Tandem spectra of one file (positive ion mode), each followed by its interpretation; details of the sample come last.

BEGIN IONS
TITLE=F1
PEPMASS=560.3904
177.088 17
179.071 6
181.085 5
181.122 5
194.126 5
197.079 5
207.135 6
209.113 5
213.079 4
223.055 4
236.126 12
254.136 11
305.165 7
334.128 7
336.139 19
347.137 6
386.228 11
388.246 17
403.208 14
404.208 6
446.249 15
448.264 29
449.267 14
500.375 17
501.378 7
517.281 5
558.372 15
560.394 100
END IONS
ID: Likely formula C31H55NO6 ([M+Na]+, ion C31H55NNaO6+). This scan alone may not settle the call. (p = 0.78). RT 10.3 min.
Fragment ions: 177.088 = C9H14NaO2+; 181.085 = C10H13O3+; 181.122 = C11H17O2+; 207.135 = C11H20NaO2+; 213.079 = C13H11NO2+•; 254.136 = C11H21NNaO4+; 386.228 = C21H33NNaO4+; 388.246 = C21H35NNaO4+; 403.208 = C21H32NaO6+; 446.249 = C23H37NNaO6+; 448.264 = C23H39NNaO6+; 500.375 = C31H50NO4+ loss of H5NaO2; 560.394 = C31H55NNaO6+ precursor

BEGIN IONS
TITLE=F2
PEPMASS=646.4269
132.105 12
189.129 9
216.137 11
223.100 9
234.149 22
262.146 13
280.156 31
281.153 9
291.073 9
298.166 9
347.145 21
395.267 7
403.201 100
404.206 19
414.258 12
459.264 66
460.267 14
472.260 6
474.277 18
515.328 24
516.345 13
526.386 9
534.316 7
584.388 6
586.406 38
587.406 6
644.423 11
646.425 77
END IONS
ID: Ion formula probably C35H61NNaO8+. This scan alone may not settle the call. RT 10.3 min.

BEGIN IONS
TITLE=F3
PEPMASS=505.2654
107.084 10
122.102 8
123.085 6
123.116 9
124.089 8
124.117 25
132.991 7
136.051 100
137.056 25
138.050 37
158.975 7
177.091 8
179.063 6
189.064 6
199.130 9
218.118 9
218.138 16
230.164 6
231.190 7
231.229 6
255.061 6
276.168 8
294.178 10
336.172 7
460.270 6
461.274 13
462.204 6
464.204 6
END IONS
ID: Ion formula probably C25H37N4O7+. This spectrum alone may not be enough to confirm it. (p = 0.59). RT 9.3 min.
Fragment ions: 123.116 = C9H15+; 136.051 = C6H6N3O+; 177.091 = C11H13O2+; 189.064 = C10H9N2O2+; 218.118 = C13H16NO2+; 218.138 = C10H20NO4+; 230.164 = C14H20N3+; 255.061 = C10H11N2O6+; 461.274 = C24H37N4O5+ loss of CO2

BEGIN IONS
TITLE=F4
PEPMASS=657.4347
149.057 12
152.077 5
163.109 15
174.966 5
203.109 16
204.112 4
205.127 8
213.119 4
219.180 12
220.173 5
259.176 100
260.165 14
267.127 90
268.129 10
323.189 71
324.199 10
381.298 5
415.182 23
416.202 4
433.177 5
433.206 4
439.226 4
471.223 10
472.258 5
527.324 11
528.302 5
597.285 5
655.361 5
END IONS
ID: Ion formula probably C39H61O8+. This scan alone may not settle the call. Much of the strong signal is not assigned to this ion. RT 9.4 min.

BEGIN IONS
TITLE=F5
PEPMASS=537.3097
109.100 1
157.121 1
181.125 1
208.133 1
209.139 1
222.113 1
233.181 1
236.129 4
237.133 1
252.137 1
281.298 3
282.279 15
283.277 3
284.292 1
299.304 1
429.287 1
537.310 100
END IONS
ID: Ion formula probably C31H47NaO4P+. Another ion of the same compound would help confirm this. RT 10.3 min.

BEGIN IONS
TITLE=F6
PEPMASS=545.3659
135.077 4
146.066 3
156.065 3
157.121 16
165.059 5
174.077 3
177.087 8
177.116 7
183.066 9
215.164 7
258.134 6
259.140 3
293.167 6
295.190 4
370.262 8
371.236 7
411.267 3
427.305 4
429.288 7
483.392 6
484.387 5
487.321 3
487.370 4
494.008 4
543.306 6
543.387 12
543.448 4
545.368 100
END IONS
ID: Ion formula probably C27H54NaO9+. Another ion of the same compound would help confirm this. RT 10.2 min.

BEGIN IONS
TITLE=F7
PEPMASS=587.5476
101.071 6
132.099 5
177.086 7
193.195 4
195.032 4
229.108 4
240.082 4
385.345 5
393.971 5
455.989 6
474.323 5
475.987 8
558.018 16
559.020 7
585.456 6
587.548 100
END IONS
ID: Ion formula probably C36H72N2NaO2+. Another ion of the same compound would help confirm this. RT 10.5 min.

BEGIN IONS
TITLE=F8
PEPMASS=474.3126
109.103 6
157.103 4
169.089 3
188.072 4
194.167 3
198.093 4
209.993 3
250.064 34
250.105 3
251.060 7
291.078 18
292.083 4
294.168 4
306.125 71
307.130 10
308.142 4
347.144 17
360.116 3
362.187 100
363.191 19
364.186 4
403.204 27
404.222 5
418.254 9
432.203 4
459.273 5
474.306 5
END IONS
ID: Likely formula C28H44NO3P ([M+H]+, ion C28H45NO3P+). This scan alone may not settle the call. (p = 0.71). RT 10.0 min.
Fragment ions: 306.125 = C16H21NO3P+; 362.187 = C20H29NO3P+
Ranked candidates for C28H44NO3P [M+H]+: CC(C)(C)c1ccc(OP(N)(=O)Oc2ccc(C(C)(C)C)cc2C(C)(C)C)c(C(C)(C)C)c1 (in silico) (0.11); none of these (0.89)

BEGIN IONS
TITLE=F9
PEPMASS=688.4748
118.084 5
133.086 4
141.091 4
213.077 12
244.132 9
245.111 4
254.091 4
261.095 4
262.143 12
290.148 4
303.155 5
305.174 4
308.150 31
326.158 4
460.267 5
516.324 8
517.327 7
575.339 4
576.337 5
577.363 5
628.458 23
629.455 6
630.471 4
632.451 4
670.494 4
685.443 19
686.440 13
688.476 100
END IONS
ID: Ion formula probably C38H67NNaO8+. (p = 0.57). RT 10.8 min.
Fragment ions: 141.091 = C8H13O2+; 213.077 = C13H11NO2+•; 244.132 = C15H18NO2+; 262.143 = C15H20NO3+; 290.148 = C15H23NaO4+•; 303.155 = C16H24NaO4+; 308.150 = C16H22NO5+; 460.267 = C24H39NNaO6+; 575.339 = C30H50NNaO8+•; 628.458 = C38H62NO6+ loss of H5NaO2; 688.476 = C38H67NNaO8+ precursor

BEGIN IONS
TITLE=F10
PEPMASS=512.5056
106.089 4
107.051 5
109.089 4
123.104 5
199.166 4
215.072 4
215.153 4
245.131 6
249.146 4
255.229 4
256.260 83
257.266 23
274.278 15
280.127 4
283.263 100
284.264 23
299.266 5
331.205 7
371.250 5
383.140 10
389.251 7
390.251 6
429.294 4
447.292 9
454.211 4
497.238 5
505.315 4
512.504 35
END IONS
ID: Ion formula C32H66NO3+; adduct and structure open. This scan alone may not settle the call. Much of the strong signal is not assigned to this ion. RT 9.3 min.

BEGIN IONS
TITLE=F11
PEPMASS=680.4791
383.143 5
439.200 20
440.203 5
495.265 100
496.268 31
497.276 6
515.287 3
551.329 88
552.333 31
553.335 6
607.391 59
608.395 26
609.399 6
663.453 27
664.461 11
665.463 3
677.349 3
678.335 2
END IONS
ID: [M+NH4]+ of C42H63O4P, probably Tris(2,4-di-tert-butylphenyl)phosphate, CC(C)(C)c1ccc(OP(=O)(Oc2ccc(C(C)(C)C)cc2C(C)(C)C)Oc2ccc(C(C)(C)C)cc2C(C)(C)C)c(C(C)(C)C)c1. Likely class: Organic phosphoric acids and derivatives. (p = 0.80). RT 9.6 min.
Fragment ions: 439.200 = C26H32O4P+; 495.265 = C30H40O4P+; 551.329 = C34H48O4P+; 607.391 = C38H56O4P+ loss of C4H11N; 663.453 = C42H64O4P+ loss of NH3; 664.461 = C42H65O4P+•
Ranked candidates for C42H63O4P [M+NH4]+: Tris(2,4-di-tert-butylphenyl)phosphate, CC(C)(C)c1ccc(OP(=O)(Oc2ccc(C(C)(C)C)cc2C(C)(C)C)Oc2ccc(C(C)(C)C)cc2C(C)(C)C)c(C(C)(C)C)c1 (0.80); none of these (0.20)

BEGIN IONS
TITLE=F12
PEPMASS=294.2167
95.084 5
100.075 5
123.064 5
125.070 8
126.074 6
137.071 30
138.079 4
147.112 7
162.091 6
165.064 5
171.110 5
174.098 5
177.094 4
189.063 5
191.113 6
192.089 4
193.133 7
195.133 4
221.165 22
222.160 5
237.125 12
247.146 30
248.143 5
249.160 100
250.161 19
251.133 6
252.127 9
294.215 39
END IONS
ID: Ion formula probably C16H28N3O2+. (p = 0.70). RT 10.5 min.
Fragment ions: 95.084 = C7H11+; 100.075 = C5H10NO+; 125.070 = C6H9N2O+; 137.071 = C7H9N2O+; 147.112 = C6H15N2O2+; 162.091 = C10H12NO+; 165.064 = C8H9N2O2+; 193.133 = C11H17N2O+; 221.165 = C13H21N2O+ loss of C3H7NO; 222.160 = C12H20N3O+ loss of C4H8O; 249.160 = C14H21N2O2+ loss of C2H7N; 294.215 = C16H28N3O2+ precursor

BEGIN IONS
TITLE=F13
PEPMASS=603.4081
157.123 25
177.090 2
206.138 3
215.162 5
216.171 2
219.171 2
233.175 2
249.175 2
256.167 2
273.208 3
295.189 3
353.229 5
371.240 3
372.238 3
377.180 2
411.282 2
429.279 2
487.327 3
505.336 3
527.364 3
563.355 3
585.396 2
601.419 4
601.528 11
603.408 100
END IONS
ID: Ion formula probably C30H60NaO10+. (p = 0.63). RT 10.7 min.
Fragment ions: 157.123 = C9H17O2+; 177.090 = C11H13O2+; 219.171 = C13H24NaO+; 233.175 = C12H25O4+; 353.229 = C18H34NaO5+; 371.240 = C18H36NaO6+; 429.279 = C21H42NaO7+; 585.396 = C30H58NaO9+ loss of H2O; 603.408 = C30H60NaO10+ precursor

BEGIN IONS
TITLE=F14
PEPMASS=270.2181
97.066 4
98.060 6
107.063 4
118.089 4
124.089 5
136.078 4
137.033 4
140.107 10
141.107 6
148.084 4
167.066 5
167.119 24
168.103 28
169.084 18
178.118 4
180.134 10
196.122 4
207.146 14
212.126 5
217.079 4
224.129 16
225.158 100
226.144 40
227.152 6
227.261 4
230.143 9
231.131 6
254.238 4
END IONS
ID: Ion formula C14H28N3O2+; adduct and structure open. This scan alone may not settle the call. (p = 0.91). RT 10.8 min.
Fragment ions: 98.060 = C5H8NO+; 140.107 = C8H14NO+; 168.103 = C9H14NO2+; 225.158 = C12H21N2O2+ loss of C2H7N

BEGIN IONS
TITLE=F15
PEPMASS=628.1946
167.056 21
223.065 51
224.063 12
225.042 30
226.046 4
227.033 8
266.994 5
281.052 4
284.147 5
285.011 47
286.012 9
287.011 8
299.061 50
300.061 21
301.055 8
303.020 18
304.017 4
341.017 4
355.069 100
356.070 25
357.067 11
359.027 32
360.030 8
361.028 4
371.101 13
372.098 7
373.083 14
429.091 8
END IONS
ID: Reads as siloxane background ion. (p = 0.95). RT 10.1 min.

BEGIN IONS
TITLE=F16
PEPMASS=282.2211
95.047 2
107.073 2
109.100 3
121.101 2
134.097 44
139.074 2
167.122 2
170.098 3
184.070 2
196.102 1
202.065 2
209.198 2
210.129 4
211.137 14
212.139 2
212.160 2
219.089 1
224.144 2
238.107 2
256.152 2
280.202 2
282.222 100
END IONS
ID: Likely formula C20H27N ([M+H]+, ion C20H28N+). This scan alone may not settle the call. (p = 0.75). RT 9.8 min.
Fragment ions: 121.101 = C9H13+; 134.097 = C9H12N+; 224.144 = C16H18N+ loss of C4H10; 282.222 = C20H28N+ precursor

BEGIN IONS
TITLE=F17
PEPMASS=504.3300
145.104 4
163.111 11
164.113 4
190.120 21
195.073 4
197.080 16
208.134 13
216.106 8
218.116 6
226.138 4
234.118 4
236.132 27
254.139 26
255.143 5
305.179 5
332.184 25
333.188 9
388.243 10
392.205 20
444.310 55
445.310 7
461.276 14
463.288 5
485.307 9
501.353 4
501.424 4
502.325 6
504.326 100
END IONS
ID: Ion formula probably C27H47NNaO6+. (p = 0.61). RT 9.6 min.
Fragment ions: 163.111 = C11H15O+; 190.120 = C10H17NNaO+; 197.080 = C10H13O4+; 208.134 = C12H18NO2+; 254.139 = C13H20NO4+; 332.184 = C17H27NNaO4+; 388.243 = C21H35NNaO4+; 392.205 = C19H31NNaO6+; 461.276 = C24H40NNaO6+•; 504.326 = C27H47NNaO6+ precursor

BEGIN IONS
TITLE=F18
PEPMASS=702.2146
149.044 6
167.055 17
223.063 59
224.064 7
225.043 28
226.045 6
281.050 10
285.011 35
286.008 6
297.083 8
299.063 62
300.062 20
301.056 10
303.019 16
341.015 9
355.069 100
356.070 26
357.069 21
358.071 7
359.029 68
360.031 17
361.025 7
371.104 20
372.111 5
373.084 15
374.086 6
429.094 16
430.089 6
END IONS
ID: Reads as siloxane background ion. (p = 0.95). RT 10.6 min.

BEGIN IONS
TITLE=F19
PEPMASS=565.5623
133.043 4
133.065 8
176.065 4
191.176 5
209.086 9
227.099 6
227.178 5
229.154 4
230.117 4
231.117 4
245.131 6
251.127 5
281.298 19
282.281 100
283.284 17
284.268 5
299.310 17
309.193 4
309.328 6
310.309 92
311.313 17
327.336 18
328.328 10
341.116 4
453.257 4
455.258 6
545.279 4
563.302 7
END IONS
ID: Ion formula C36H73N2O2+; adduct and structure open. This scan alone may not settle the call. RT 9.1 min.

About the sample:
Organism: Cutibacterium acnes
MS platform: maXis
Sample: medium: BHI with XAD16; strain: KPA171202; setting: anaerobic; material: culture XAD16 extract; treatment: monoculture; method: C18 reversed phase, maXis Q-TOF, ESI positive; extract: methanol-water (4:1)
Title: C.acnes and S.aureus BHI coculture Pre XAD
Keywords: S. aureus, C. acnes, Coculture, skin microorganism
